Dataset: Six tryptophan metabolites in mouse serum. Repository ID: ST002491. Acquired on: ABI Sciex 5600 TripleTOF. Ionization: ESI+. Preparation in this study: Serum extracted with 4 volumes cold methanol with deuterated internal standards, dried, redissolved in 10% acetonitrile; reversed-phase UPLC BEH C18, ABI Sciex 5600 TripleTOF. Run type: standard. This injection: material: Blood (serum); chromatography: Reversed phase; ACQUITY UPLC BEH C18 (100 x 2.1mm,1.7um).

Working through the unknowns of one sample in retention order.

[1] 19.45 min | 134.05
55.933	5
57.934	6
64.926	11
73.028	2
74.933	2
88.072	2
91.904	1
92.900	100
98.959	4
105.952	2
Likely inorganic or metal-containing ion.

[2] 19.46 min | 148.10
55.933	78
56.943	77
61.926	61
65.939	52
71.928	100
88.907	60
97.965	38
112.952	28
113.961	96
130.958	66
Likely inorganic or metal-containing ion.

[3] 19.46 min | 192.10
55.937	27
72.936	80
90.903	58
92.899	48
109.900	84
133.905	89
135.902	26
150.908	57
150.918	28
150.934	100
Likely inorganic or metal-containing ion. This scan alone may not settle the call.
